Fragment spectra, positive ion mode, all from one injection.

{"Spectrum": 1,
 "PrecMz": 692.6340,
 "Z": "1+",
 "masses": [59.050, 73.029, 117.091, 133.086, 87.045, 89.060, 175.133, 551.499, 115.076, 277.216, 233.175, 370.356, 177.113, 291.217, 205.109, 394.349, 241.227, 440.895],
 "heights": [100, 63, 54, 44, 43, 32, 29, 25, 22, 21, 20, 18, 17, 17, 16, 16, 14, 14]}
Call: Best ion formula, uncertain: C47H82NO2+. Eluted at 21.9 min. Energy setting: 20.
Chance of each structure for C47H78O2 [M+NH4]+: CCCCCC=CCC=CCC=CCCCCC(=O)OC1CCC2(C)C(=CCC3C2CCC2(C)C(C(C)CCC(CC)C(C)C)CCC32)C1 0.06; CCCCCC=CCC=CCC=CCC=CCCCC(=O)OC1CCC2(C)C(CCC3C2CCC2(C)C(C(C)CCCC(C)C)CCC32)C1 0.05; not listed 0.89
Assigned peaks: 59.050 = C3H7O+; 73.029 = C3H5O2+; 87.045 = C4H7O2+; 115.076 = C6H11O2+; 117.091 = C6H13O2+; 277.216 = C18H29O2+; 394.349 = C28H44N+

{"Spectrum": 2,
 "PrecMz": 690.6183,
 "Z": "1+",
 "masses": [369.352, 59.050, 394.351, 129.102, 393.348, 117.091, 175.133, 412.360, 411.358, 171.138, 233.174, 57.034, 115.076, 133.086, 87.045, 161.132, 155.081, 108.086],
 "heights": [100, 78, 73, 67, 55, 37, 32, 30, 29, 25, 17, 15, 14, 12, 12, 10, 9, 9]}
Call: Best ion formula, uncertain: C47H80NO2+. Eluted at 21.9 min. Energy setting: 20.
Assigned peaks: 57.034 = C3H5O+; 59.050 = C3H7O+; 87.045 = C4H7O2+; 115.076 = C6H11O2+; 117.091 = C6H13O2+; 161.132 = C12H17+; 171.138 = C10H19O2+; 369.352 = C27H45+; 393.348 = C29H45+; 412.360 = C28H46NO+

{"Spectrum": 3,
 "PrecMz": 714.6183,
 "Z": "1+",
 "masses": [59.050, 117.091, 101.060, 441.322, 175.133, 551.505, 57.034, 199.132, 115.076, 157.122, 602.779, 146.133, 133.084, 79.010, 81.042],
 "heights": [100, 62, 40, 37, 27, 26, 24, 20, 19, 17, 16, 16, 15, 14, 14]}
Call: Best ion formula, uncertain: C47H81NNaO2+. This ion alone may not settle the call. Eluted at 21.9 min. Energy setting: 20.
Assigned peaks: 57.034 = C3H5O+; 59.050 = C3H7O+; 101.060 = C5H9O2+; 115.076 = C6H11O2+; 117.091 = C6H13O2+

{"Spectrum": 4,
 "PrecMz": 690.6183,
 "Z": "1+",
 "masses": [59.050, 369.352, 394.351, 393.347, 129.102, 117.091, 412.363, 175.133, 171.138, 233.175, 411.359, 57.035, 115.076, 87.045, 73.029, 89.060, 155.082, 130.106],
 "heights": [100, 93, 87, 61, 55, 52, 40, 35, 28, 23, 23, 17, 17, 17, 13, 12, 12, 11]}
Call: Probably CE 20:4, C47H76O2, as [M+NH4]+. This scan alone may not settle the call. Eluted at 21.9 min. Energy setting: 20.
Assigned peaks: 57.035 = C3H5O+; 59.050 = C3H7O+; 73.029 = C3H5O2+; 87.045 = C4H7O2+; 115.076 = C6H11O2+; 117.091 = C6H13O2+; 171.138 = C10H19O2+; 369.352 = C27H45+; 411.359 = C29H47O+

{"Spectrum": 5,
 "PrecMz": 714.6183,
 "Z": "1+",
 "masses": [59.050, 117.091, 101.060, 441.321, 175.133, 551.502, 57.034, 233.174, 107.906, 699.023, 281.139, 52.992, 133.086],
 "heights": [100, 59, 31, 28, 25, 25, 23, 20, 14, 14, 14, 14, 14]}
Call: Best ion formula, uncertain: C47H81NNaO2+. This ion alone may not settle the call. Eluted at 21.9 min. Energy setting: 20.
Assigned peaks: 57.034 = C3H5O+; 59.050 = C3H7O+; 101.060 = C5H9O2+; 117.091 = C6H13O2+

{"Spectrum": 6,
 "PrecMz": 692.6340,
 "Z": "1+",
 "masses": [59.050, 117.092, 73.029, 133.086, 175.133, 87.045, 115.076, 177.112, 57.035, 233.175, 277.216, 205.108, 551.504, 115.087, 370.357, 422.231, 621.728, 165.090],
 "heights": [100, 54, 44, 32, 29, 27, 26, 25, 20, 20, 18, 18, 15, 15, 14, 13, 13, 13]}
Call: Best ion formula, uncertain: C47H82NO2+. Eluted at 21.9 min. Energy setting: 20.
Chance of each structure for C47H78O2 [M+NH4]+: CCCCCC=CCC=CCC=CCCCCC(=O)OC1CCC2(C)C(=CCC3C2CCC2(C)C(C(C)CCC(CC)C(C)C)CCC32)C1 0.06; CCCCCC=CCC=CCC=CCC=CCCCC(=O)OC1CCC2(C)C(CCC3C2CCC2(C)C(C(C)CCCC(C)C)CCC32)C1 0.05; not listed 0.89
Assigned peaks: 57.035 = C3H5O+; 59.050 = C3H7O+; 73.029 = C3H5O2+; 87.045 = C4H7O2+; 115.076 = C6H11O2+; 117.092 = C6H13O2+; 165.090 = C10H13O2+; 277.216 = C18H29O2+

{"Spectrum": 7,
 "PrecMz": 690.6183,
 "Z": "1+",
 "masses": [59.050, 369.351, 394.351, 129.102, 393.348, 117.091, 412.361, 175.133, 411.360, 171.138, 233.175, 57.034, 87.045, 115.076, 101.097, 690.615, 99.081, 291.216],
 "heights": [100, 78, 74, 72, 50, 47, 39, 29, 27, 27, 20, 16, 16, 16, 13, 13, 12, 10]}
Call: Composition C47H80NO2+; not identified further. Class: Steroids and steroid derivatives. This scan alone may not settle the call. Eluted at 21.9 min. Energy setting: 20.
Assigned peaks: 57.034 = C3H5O+; 59.050 = C3H7O+; 87.045 = C4H7O2+; 99.081 = C6H11O+; 101.097 = C6H13O+; 115.076 = C6H11O2+; 117.091 = C6H13O2+; 171.138 = C10H19O2+; 369.351 = C27H45+; 393.348 = C29H45+; 411.360 = C29H47O+; 412.361 = C28H46NO+; 690.615 = precursor

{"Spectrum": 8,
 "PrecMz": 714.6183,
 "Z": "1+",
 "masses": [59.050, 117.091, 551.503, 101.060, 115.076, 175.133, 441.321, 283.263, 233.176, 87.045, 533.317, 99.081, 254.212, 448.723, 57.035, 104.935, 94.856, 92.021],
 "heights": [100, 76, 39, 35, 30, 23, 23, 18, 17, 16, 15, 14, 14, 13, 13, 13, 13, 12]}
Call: Best ion formula, uncertain: C47H81NNaO2+. This ion alone may not settle the call. Eluted at 22.0 min. Energy setting: 20.
Assigned peaks: 57.035 = C3H5O+; 59.050 = C3H7O+; 87.045 = C4H7O2+; 99.081 = C6H11O+; 101.060 = C5H9O2+; 115.076 = C6H11O2+; 117.091 = C6H13O2+; 254.212 = C15H28NO2+; 283.263 = C18H35O2+

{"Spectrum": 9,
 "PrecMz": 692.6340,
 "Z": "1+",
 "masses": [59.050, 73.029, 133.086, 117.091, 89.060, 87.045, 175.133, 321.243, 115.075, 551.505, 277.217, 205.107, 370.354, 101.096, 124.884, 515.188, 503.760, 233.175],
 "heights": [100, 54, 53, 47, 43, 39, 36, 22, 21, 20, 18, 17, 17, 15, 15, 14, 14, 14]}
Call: Best ion formula, uncertain: C47H82NO2+. Eluted at 22.0 min. Energy setting: 20.
Assigned peaks: 59.050 = C3H7O+; 73.029 = C3H5O2+; 87.045 = C4H7O2+; 101.096 = C6H13O+; 115.075 = C6H11O2+; 117.091 = C6H13O2+; 277.217 = C18H29O2+

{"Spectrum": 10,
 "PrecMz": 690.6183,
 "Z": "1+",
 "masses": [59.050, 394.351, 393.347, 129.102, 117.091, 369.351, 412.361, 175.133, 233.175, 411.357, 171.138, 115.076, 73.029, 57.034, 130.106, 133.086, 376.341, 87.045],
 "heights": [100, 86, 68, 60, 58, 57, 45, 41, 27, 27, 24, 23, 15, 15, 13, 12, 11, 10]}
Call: Composition C47H80NO2+; not identified further. This scan alone may not settle the call. Eluted at 22.0 min. Energy setting: 20.
Assigned peaks: 57.034 = C3H5O+; 59.050 = C3H7O+; 73.029 = C3H5O2+; 87.045 = C4H7O2+; 115.076 = C6H11O2+; 117.091 = C6H13O2+; 171.138 = C10H19O2+; 369.351 = C27H45+; 394.351 = C28H44N+; 412.361 = C28H46NO+

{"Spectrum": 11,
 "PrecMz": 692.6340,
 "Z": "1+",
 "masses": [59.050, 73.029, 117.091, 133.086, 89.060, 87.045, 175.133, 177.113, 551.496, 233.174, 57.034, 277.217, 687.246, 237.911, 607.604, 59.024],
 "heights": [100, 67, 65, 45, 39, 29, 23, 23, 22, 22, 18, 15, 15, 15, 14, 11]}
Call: Best ion formula, uncertain: C47H82NO2+. Eluted at 22.0 min. Energy setting: 20.
Chance of each structure for C47H78O2 [M+NH4]+: CCCCCC=CCC=CCC=CCCCCC(=O)OC1CCC2(C)C(=CCC3C2CCC2(C)C(C(C)CCC(CC)C(C)C)CCC32)C1 0.06; CCCCCC=CCC=CCC=CCC=CCCCC(=O)OC1CCC2(C)C(CCC3C2CCC2(C)C(C(C)CCCC(C)C)CCC32)C1 0.05; not listed 0.89
Assigned peaks: 57.034 = C3H5O+; 59.050 = C3H7O+; 73.029 = C3H5O2+; 87.045 = C4H7O2+; 117.091 = C6H13O2+; 277.217 = C18H29O2+

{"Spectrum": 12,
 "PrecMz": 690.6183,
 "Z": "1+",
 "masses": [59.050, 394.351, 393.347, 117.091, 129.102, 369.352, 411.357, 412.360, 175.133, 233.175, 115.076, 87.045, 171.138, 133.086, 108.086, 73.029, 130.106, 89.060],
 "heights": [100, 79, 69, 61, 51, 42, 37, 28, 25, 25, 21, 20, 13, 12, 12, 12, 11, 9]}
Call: Composition C47H80NO2+; not identified further. Class: Steroids and steroid derivatives. This scan alone may not settle the call. Eluted at 22.0 min. Energy setting: 20.
Assigned peaks: 59.050 = C3H7O+; 73.029 = C3H5O2+; 87.045 = C4H7O2+; 115.076 = C6H11O2+; 117.091 = C6H13O2+; 171.138 = C10H19O2+; 369.352 = C27H45+; 412.360 = C28H46NO+

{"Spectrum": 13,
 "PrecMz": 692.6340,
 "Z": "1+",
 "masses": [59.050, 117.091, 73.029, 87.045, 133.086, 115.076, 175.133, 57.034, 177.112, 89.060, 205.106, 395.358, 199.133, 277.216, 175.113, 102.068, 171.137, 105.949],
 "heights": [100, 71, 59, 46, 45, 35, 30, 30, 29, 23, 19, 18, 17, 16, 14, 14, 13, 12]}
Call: Best ion formula, uncertain: C47H82NO2+. Eluted at 22.0 min. Energy setting: 20.
Chance of each structure for C47H78O2 [M+NH4]+: CCCCCC=CCC=CCC=CCCCCC(=O)OC1CCC2(C)C(=CCC3C2CCC2(C)C(C(C)CCC(CC)C(C)C)CCC32)C1 0.06; CCCCCC=CCC=CCC=CCC=CCCCC(=O)OC1CCC2(C)C(CCC3C2CCC2(C)C(C(C)CCCC(C)C)CCC32)C1 0.05; not listed 0.89
Assigned peaks: 57.034 = C3H5O+; 59.050 = C3H7O+; 73.029 = C3H5O2+; 87.045 = C4H7O2+; 115.076 = C6H11O2+; 117.091 = C6H13O2+; 171.137 = C10H19O2+; 175.113 = C12H15O+; 277.216 = C18H29O2+

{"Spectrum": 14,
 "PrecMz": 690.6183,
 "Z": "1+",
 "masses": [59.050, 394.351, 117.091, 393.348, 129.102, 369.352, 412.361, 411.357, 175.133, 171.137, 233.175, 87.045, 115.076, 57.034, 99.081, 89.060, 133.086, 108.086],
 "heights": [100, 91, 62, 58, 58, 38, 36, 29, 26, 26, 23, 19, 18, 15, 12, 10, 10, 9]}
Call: Best ion formula, uncertain: C47H80NO2+. This scan alone may not settle the call. Eluted at 22.0 min. Energy setting: 20.
Assigned peaks: 57.034 = C3H5O+; 59.050 = C3H7O+; 87.045 = C4H7O2+; 99.081 = C6H11O+; 115.076 = C6H11O2+; 117.091 = C6H13O2+; 171.137 = C10H19O2+; 369.352 = C27H45+; 393.348 = C29H45+; 412.361 = C28H46NO+

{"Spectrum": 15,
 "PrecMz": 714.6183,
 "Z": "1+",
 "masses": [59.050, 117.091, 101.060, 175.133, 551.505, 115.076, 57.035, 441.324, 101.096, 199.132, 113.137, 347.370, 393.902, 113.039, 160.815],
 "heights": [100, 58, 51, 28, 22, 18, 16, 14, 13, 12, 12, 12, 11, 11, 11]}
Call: Best ion formula, uncertain: C47H81NNaO2+. This ion alone may not settle the call. Eluted at 22.0 min. Energy setting: 20.
Assigned peaks: 57.035 = C3H5O+; 59.050 = C3H7O+; 101.060 = C5H9O2+; 101.096 = C6H13O+; 113.039 = C9H5+; 115.076 = C6H11O2+; 117.091 = C6H13O2+; 347.370 = C25H47+

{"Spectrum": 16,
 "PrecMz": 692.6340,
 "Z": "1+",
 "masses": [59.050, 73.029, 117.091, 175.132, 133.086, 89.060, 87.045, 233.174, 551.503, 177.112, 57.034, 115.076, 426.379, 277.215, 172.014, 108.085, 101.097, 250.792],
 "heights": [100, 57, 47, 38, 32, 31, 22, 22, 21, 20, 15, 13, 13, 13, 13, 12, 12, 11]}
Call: Best ion formula, uncertain: C47H82NO2+. Eluted at 22.1 min. Energy setting: 20.
Assigned peaks: 57.034 = C3H5O+; 59.050 = C3H7O+; 73.029 = C3H5O2+; 87.045 = C4H7O2+; 101.097 = C6H13O+; 115.076 = C6H11O2+; 117.091 = C6H13O2+; 277.215 = C18H29O2+

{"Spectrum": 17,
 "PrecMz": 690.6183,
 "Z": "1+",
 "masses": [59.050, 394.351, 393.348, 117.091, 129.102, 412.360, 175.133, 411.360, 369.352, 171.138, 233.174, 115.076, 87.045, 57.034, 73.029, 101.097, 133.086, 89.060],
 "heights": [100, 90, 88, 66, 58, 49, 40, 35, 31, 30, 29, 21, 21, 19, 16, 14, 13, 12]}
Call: Best ion formula, uncertain: C47H80NO2+. This scan alone may not settle the call. Eluted at 22.1 min. Energy setting: 20.
Assigned peaks: 57.034 = C3H5O+; 59.050 = C3H7O+; 73.029 = C3H5O2+; 87.045 = C4H7O2+; 101.097 = C6H13O+; 115.076 = C6H11O2+; 117.091 = C6H13O2+; 171.138 = C10H19O2+; 369.352 = C27H45+; 411.360 = C29H47O+; 412.360 = C28H46NO+

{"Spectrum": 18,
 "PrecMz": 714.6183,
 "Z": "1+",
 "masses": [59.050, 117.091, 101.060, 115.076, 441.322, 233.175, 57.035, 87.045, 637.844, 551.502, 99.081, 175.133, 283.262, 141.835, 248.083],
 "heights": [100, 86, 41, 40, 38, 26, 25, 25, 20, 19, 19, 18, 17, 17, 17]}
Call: Best ion formula, uncertain: C47H81NNaO2+. This ion alone may not settle the call. Eluted at 22.1 min. Energy setting: 20.
Assigned peaks: 57.035 = C3H5O+; 59.050 = C3H7O+; 87.045 = C4H7O2+; 99.081 = C6H11O+; 101.060 = C5H9O2+; 115.076 = C6H11O2+; 117.091 = C6H13O2+; 283.262 = C18H35O2+

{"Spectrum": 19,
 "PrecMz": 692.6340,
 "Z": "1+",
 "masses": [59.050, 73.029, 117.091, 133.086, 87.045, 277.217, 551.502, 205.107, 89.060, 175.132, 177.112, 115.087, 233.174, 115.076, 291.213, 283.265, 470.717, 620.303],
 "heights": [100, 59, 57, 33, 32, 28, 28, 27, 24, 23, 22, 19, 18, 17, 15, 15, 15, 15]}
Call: Best ion formula, uncertain: C47H82NO2+. Eluted at 22.1 min. Energy setting: 20.
Assigned peaks: 59.050 = C3H7O+; 73.029 = C3H5O2+; 87.045 = C4H7O2+; 115.076 = C6H11O2+; 117.091 = C6H13O2+; 277.217 = C18H29O2+; 283.265 = C18H35O2+

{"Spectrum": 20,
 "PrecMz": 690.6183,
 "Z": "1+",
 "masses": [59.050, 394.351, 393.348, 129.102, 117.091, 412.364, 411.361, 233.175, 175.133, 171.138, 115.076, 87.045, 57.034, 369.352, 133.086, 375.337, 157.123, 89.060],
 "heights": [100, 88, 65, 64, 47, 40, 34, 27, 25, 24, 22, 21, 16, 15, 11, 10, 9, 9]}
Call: Best ion formula, uncertain: C47H80NO2+. This scan alone may not settle the call. Eluted at 22.1 min. Energy setting: 20.
Assigned peaks: 57.034 = C3H5O+; 59.050 = C3H7O+; 87.045 = C4H7O2+; 115.076 = C6H11O2+; 117.091 = C6H13O2+; 171.138 = C10H19O2+; 369.352 = C27H45+; 394.351 = C28H44N+; 411.361 = C29H47O+

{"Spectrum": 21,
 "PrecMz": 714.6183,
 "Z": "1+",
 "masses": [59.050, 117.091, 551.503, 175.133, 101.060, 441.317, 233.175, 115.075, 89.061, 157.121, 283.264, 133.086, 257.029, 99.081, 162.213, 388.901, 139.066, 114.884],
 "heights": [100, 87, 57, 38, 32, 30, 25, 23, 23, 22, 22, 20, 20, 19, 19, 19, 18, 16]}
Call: Best ion formula, uncertain: C47H81NNaO2+. This ion alone may not settle the call. Eluted at 22.1 min. Energy setting: 20.
Assigned peaks: 59.050 = C3H7O+; 99.081 = C6H11O+; 101.060 = C5H9O2+; 115.075 = C6H11O2+; 117.091 = C6H13O2+; 283.264 = C18H35O2+

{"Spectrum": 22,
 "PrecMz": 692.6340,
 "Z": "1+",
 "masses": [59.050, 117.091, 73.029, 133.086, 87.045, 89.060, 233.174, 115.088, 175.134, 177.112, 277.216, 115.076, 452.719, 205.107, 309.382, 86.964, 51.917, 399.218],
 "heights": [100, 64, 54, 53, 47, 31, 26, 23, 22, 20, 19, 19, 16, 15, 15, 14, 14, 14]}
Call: Best ion formula, uncertain: C47H82NO2+. Eluted at 22.1 min. Energy setting: 20.
Chance of each structure for C47H78O2 [M+NH4]+: CCCCCC=CCC=CCC=CCCCCC(=O)OC1CCC2(C)C(=CCC3C2CCC2(C)C(C(C)CCC(CC)C(C)C)CCC32)C1 0.06; CCCCCC=CCC=CCC=CCC=CCCCC(=O)OC1CCC2(C)C(CCC3C2CCC2(C)C(C(C)CCCC(C)C)CCC32)C1 0.05; not listed 0.89
Assigned peaks: 59.050 = C3H7O+; 73.029 = C3H5O2+; 87.045 = C4H7O2+; 115.076 = C6H11O2+; 117.091 = C6H13O2+; 277.216 = C18H29O2+

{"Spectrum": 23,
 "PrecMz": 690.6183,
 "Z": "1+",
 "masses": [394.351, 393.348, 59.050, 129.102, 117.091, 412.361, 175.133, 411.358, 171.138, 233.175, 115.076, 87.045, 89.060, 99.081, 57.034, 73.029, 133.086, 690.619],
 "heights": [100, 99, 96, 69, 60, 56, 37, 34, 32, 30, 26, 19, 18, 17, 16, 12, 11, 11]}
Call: Best ion formula, uncertain: C47H80NO2+. This scan alone may not settle the call. Eluted at 22.1 min. Energy setting: 20.
Assigned peaks: 57.034 = C3H5O+; 59.050 = C3H7O+; 73.029 = C3H5O2+; 87.045 = C4H7O2+; 99.081 = C6H11O+; 115.076 = C6H11O2+; 117.091 = C6H13O2+; 171.138 = C10H19O2+; 393.348 = C29H45+; 411.358 = C29H47O+; 412.361 = C28H46NO+; 690.619 = precursor

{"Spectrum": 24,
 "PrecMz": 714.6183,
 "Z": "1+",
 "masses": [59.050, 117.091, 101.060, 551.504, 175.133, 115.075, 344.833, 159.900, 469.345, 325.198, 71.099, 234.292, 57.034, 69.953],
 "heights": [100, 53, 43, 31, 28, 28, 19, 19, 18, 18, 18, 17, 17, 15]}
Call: Best ion formula, uncertain: C47H81NNaO2+. This ion alone may not settle the call. Eluted at 22.1 min. Energy setting: 20.
Assigned peaks: 57.034 = C3H5O+; 59.050 = C3H7O+; 101.060 = C5H9O2+; 115.075 = C6H11O2+; 117.091 = C6H13O2+

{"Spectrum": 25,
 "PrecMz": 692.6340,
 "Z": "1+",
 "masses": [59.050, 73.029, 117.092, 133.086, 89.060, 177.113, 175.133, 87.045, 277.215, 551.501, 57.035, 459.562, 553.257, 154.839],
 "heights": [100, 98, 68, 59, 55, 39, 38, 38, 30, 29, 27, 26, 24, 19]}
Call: Best ion formula, uncertain: C47H82NO2+. Eluted at 22.2 min. Energy setting: 20.
Assigned peaks: 57.035 = C3H5O+; 59.050 = C3H7O+; 73.029 = C3H5O2+; 87.045 = C4H7O2+; 117.092 = C6H13O2+; 277.215 = C18H29O2+

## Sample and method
Source: Homo sapiens
Acquired on: Thermo Q Exactive Plus Orbitrap
Clinical group: lean
Material: adipose tissue
Sample metadata: depot location: Subcutaneous
Data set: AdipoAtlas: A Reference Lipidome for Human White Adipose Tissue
